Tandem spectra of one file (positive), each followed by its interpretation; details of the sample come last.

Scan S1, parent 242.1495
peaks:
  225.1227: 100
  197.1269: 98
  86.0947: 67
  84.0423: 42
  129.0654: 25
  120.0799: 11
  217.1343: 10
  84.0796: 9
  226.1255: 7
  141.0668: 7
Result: [M+H]+ of C11H19N3O3; a weak lead is CC(C)CC1NC(=O)C(CCC(N)=O)NC1=O or something close to it. Class: Carboxylic acids and derivatives. RT = 1.0 min.
Possible structures for C11H19N3O3 [M+H]+ (probability): CC(C)CC1NC(=O)C(CCC(N)=O)NC1=O: 0.66; none of these: 0.34
Annotated peaks: 225.1227: C11H17N2O3+ loss of NH3; 197.1269: C10H17N2O2+ loss of CH3NO; 141.0668: C6H9N2O2+; 129.0654: C5H9N2O2+; 120.0799: C8H10N+; 86.0947: C5H12N+; 84.0796: C5H10N+

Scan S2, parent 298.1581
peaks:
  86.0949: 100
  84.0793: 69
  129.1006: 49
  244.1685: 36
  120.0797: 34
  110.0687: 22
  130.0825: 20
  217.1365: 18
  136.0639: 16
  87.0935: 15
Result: Ranked ion formulas (unconfirmed): C14H24N3O2S+, score 0.11. Fragments with one fitting formula: 86.0949 C5H12N+, 84.0793 C5H10N+. Often a marker: 86.0949 (leucine or isoleucine immonium), 84.0793 (lysine or pipecolate immonium); isomers are possible. RT = 1.0 min

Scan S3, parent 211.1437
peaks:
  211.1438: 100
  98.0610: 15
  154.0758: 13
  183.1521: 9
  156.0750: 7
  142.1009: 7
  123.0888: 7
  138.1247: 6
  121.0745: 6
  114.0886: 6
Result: [M+H]+ of C11H18N2O2; a weak lead is Cyclo(proline-leucine), CC(C)CC1NC(=O)C2CCCN2C1=O or something close to it. RT = 1.0 min

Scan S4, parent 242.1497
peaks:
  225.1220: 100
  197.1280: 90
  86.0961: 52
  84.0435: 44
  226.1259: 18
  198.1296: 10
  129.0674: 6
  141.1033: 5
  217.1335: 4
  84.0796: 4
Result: [M+H]+ of C11H19N3O3; a weak lead is CC(C)CC1NC(=O)C(CCC(N)=O)NC1=O or something close to it. Class: Carboxylic acids and derivatives. RT = 1.0 min.
Possible structures for C11H19N3O3 [M+H]+ (probability): CC(C)CC1NC(=O)C(CCC(N)=O)NC1=O: 0.61; 3-(5-butan-2-yl-3,6-dioxopiperazin-2-yl)propanamide, CCC(C)C1NC(=O)C(CCC(N)=O)NC1=O (in silico): 0.03; none of these: 0.36
Annotated peaks: 225.1220: C11H17N2O3+ loss of NH3; 197.1280: C10H17N2O2+ loss of CH3NO; 141.1033: C7H13N2O+; 86.0961: C5H12N+; 84.0435: C4H6NO+

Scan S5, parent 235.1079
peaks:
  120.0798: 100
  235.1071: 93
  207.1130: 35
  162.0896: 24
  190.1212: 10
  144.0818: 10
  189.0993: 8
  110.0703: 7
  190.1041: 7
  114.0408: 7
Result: [M+H]+ of C12H14N2O3; a weak lead is CYCLO(-PHE-SER), O=C1NC(Cc2ccccc2)C(=O)NC1CO or something close to it. Class: Carboxylic acids and derivatives. RT = 1.0 min.
Possible structures for C12H14N2O3 [M+H]+ (probability): CYCLO(-PHE-SER), O=C1NC(Cc2ccccc2)C(=O)NC1CO: 0.69; none of these: 0.31
Annotated peaks: 235.1071: C12H15N2O3+ precursor; 207.1130: C11H15N2O2+ loss of CO; 162.0896: C10H12NO+ loss of C2H3NO2; 144.0818: C10H10N+ loss of C2H5NO3; 120.0798: C8H10N+

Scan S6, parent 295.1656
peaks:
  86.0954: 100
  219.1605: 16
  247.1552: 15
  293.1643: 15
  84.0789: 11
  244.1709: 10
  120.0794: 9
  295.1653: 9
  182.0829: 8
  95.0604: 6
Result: Ion C15H23N2O4+, likely [M+H]+ of C15H22N2O4; structure open. Class: Carboxylic acids and derivatives. RT = 1.0 min.
Possible structures for C15H22N2O4 [M+H]+ (probability): H-Leu-Tyr-OH, CC(C)CC(N)C(=O)NC(Cc1ccc(O)cc1)C(=O)O: 0.20; Ile-Tyr, CCC(C)C(N)C(=O)NC(Cc1ccc(O)cc1)C(=O)O: 0.06; none of these: 0.74
Annotated peaks: 295.1653: C15H23N2O4+ precursor; 120.0794: C8H10N+; 95.0604: C5H7N2+; 86.0954: C5H12N+; 84.0789: C5H10N+

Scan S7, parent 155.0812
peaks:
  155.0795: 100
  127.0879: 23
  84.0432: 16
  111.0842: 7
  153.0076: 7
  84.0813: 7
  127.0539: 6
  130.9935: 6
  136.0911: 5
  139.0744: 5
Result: Ion C7H11N2O2+, likely [M+H]+ of C7H10N2O2; structure open. RT = 1.0 min.
Annotated peaks: 155.0795: C7H11N2O2+ precursor; 127.0879: C6H11N2O+ loss of CO; 84.0813: C5H10N+ loss of C2HNO2; 84.0432: C4H6NO+ loss of C3H5NO

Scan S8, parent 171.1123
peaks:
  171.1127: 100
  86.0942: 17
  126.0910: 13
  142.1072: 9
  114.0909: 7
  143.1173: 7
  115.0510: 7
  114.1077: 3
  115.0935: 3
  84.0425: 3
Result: Ion formula C8H15N2O2+; adduct and structure open. This scan alone may not settle the call. RT = 1.0 min

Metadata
Species: Escherichia coli
Mass spectrometer: maXis 4G
Study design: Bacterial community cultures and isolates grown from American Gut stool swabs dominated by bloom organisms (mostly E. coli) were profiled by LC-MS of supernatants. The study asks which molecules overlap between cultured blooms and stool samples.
Medium: tryptic soy broth
Extract: solid-phase extraction, methanol eluate
Material: culture supernatant
Data set: AMG Bloom Attack
